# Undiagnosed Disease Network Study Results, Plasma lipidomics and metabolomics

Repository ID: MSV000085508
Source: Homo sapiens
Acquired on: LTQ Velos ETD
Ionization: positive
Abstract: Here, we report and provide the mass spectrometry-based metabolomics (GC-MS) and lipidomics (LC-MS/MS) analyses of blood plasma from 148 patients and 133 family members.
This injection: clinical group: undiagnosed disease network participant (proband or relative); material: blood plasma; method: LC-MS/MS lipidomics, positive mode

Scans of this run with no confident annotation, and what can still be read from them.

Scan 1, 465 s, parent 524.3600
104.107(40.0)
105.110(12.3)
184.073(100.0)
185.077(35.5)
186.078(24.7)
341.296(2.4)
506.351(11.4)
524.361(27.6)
Ion formula probably C26H53NO7P+. The selected precursor is its M+2 isotope peak.

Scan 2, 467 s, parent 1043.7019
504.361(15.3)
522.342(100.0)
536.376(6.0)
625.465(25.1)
The ion is C52H105N2O14P2+. This scan alone may not settle the call. Some main peaks are unassigned, so the spectrum may be mixed.

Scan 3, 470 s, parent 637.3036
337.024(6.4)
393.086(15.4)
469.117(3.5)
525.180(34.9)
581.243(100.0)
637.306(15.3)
Ion formula probably C33H51O8P2+. Another ion of the same compound would help confirm this.
Assigned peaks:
337.024 C11H15O8P2+
393.086 C15H23O8P2+
525.180 C25H35O8P2+
581.243 C29H43O8P2+ (loss of C4H8)
637.306 C33H51O8P2+ (precursor)

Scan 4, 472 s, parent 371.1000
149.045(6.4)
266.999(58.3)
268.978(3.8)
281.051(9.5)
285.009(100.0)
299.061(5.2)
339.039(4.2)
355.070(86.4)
Reads as siloxane background ion. This scan alone may not settle the call.

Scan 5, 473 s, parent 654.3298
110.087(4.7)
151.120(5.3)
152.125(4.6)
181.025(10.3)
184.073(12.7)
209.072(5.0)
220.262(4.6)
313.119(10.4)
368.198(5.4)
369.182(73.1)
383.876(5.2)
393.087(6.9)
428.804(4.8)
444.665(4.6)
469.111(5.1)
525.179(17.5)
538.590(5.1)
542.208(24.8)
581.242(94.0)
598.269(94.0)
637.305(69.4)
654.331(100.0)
Ion formula probably C33H54NO8P2+. This scan alone may not settle the call.
Assigned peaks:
181.025 C5H10O5P+
184.073 C5H15NO4P+
313.119 C15H22O5P+
368.198 C19H31NO4P+
369.182 C19H30O5P+
393.087 C15H23O8P2+
525.179 C25H35O8P2+
542.208 C25H38NO8P2+
581.242 C29H43O8P2+ (loss of C4H11N)
598.269 C29H46NO8P2+ (loss of C4H8)
637.305 C33H51O8P2+ (loss of NH3)
654.331 C33H54NO8P2+ (precursor)

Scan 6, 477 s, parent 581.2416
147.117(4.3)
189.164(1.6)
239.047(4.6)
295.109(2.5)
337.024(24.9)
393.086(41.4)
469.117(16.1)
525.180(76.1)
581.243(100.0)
Precursor loses C4H8 to 525.180. Fragments with one fitting formula: 147.117 C11H15+. Candidate ion formulas, none certain: C30H37N4O6S+, score 0.10. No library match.

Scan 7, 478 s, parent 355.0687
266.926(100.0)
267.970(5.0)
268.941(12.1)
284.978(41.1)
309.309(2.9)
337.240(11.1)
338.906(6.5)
Reads as siloxane background ion. This scan alone may not settle the call.

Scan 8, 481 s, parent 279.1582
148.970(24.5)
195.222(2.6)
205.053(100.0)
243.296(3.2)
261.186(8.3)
The ion is C16H23O4+. This scan alone may not settle the call. Some main peaks are unassigned, so the spectrum may be mixed.

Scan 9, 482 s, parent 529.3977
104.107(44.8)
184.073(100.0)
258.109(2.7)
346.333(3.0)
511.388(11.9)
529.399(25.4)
Precursor loses H2O to 511.388. Candidate ion formulas, none certain: C32H53N2O4+, score 0.86. Top candidate: [M+H]+ of C32H52N2O4. If C32H53N2O4+: fragments: 511.388 C32H51N2O3+, 104.107 C5H14NO+. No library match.

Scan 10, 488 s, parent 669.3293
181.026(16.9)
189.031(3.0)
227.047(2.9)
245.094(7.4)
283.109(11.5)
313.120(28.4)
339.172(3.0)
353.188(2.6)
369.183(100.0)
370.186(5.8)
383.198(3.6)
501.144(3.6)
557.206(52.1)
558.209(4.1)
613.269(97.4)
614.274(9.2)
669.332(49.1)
Precursor loses C4H8 to 613.269. Candidate ion formulas, none certain: C34H55O9P2+, score 0.20. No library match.

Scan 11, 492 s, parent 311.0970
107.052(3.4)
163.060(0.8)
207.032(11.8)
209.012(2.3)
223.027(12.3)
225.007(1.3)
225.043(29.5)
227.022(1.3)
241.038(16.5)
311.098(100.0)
Reads as siloxane background ion.

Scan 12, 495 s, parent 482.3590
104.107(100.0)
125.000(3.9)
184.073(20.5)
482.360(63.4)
Likely the lipid LPC O-16:0 (C24H52NO6P, [M+H]+).
Assigned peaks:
104.107 C5H14NO+
184.073 C5H15NO4P+
482.360 C24H53NO6P+ (precursor)

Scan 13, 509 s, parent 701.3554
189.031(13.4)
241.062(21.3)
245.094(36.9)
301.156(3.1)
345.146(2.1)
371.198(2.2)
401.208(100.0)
Ion formula probably C35H59O10P2+.
Assigned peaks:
189.031 C7H10O4P+
241.062 C11H14O4P+
245.094 C11H18O4P+
401.208 C20H34O6P+

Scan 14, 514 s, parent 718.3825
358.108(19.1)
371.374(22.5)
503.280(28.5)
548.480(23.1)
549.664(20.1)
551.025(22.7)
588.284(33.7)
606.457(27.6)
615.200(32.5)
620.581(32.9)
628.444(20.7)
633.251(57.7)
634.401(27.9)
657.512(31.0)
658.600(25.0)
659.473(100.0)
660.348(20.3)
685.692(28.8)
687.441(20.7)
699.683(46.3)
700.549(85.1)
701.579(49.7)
Ion formula probably C35H62NO10P2+. Another ion of the same compound would help confirm this. Some main peaks are unassigned, so the spectrum may be mixed.

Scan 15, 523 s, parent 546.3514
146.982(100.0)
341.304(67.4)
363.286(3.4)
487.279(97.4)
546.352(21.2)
Likely the lipid LPC 18:0 (C26H54NO7P, [M+Na]+).
Assigned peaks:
146.982 C2H5NaO4P+
341.304 C21H41O3+
487.279 C23H45NaO7P+ (loss of C3H9N)
546.352 C26H54NNaO7P+ (precursor)

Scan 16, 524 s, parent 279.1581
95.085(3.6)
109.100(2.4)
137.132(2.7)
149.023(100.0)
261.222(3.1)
[M+H]+ of C16H22O4; a weak lead is Dibutyl phthalate, CCCCOC(=O)c1ccccc1C(=O)OCCCC or something close to it. Class: Benzene and substituted derivatives.
Assigned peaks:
149.023 C8H5O3+
Structure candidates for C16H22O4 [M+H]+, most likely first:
Dibutyl phthalate, CCCCOC(=O)c1ccccc1C(=O)OCCCC (52%)
Diisobutyl phthalate, CC(C)COC(=O)c1ccccc1C(=O)OCC(C)C (7%)
MEHP, CCCCC(CC)COC(=O)c1ccccc1C(=O)O (5%)
not listed (36%)

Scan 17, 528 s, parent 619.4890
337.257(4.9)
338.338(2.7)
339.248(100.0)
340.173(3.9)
Ion formula probably C36H68NaO6+. This scan alone may not settle the call.

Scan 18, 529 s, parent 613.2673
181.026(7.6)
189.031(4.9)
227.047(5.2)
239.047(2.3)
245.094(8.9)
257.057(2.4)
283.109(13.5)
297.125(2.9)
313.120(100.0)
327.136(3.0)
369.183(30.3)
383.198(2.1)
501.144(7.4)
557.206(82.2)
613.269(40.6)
Precursor loses C4H8 to 557.206. Candidate ion formulas, none certain: C30H47O9P2+, score 0.27. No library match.

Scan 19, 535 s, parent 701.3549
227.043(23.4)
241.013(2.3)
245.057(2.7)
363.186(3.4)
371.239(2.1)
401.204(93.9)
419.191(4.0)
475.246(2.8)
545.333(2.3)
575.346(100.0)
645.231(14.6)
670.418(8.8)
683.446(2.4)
Ion formula probably C35H59O10P2+. This scan alone may not settle the call.

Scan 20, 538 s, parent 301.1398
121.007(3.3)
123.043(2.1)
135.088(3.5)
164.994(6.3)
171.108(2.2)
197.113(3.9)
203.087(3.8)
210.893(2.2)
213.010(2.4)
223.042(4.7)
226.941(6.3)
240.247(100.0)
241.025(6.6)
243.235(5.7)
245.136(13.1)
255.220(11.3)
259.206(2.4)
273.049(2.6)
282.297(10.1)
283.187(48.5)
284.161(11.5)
Ion formula probably C16H22NaO4+. This scan alone may not settle the call.

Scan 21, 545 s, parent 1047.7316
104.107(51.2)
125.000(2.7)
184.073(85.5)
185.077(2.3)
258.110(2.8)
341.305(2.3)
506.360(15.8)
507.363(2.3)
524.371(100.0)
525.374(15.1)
The ion is C52H109N2O14P2+.
Assigned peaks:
104.107 C5H14NO+
184.073 C5H15NO4P+

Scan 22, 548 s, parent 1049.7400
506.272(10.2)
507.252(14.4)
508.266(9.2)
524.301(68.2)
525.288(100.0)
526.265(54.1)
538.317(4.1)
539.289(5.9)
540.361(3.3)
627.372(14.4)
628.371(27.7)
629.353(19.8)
Ion formula probably C52H109N2O14P2+. The selected precursor is its M+2 isotope peak.
